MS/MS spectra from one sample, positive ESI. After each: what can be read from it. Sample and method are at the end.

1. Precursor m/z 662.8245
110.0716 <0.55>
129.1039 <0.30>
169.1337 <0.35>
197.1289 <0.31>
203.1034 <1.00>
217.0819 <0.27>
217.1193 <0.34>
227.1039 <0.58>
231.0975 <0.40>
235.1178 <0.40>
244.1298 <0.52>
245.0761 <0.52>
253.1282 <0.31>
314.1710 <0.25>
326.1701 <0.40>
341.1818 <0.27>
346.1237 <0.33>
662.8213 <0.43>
No annotation. Elutes at 3.0 min.

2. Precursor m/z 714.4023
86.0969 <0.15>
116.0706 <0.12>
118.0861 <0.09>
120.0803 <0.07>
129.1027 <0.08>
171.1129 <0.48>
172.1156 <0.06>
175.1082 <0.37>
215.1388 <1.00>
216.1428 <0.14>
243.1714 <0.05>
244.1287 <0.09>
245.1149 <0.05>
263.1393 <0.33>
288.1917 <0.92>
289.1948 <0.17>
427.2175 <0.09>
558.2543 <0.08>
Small ions: 118.0861 C5H12NO2+, 116.0706 C5H10NO2+, 86.0969 C5H12N+. Elutes at 2.4 min.

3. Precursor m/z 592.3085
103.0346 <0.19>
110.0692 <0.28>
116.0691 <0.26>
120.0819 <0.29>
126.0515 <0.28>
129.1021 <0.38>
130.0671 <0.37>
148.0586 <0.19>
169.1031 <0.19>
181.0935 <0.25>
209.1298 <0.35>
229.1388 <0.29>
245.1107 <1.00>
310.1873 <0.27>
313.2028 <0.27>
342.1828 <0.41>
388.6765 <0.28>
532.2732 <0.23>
Tentative composition C27H42N7O8+. The call may need more than this one scan. (p = 0.58). Elutes at 5.1 min.
Fragment ions: 120.0819: C8H10N+; 129.1021: C6H13N2O+; 130.0671: C9H8N+; 181.0935: C4H13N4O4+; 209.1298: C11H17N2O2+; 229.1388: C8H17N6O2+; 532.2732: C26H38N5O7+ (CH4N2O lost)

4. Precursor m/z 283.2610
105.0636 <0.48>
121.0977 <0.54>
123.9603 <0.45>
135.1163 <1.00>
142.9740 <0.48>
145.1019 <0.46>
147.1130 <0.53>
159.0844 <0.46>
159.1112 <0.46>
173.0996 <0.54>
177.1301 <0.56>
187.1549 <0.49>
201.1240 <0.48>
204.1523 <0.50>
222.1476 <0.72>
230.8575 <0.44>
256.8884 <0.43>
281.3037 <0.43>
Tentative composition C18H35O2+. This scan alone may not settle the call. Much of the strong signal is not assigned to this ion. Elutes at 7.9 min.

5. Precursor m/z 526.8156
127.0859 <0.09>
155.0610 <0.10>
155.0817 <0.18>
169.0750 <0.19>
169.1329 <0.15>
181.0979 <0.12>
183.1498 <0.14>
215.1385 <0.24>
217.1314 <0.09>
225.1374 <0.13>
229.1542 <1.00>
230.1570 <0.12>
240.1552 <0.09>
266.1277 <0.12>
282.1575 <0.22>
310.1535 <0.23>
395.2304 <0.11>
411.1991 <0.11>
Not annotated. Elutes at 4.0 min.

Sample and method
Source given for the study: environmental samples
Instrument: maXis
Preparation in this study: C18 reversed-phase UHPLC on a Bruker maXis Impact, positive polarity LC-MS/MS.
Material: bacterial isolate
Setting: cave
Dataset: Cave Bacteria Metabolic Profiling
Repository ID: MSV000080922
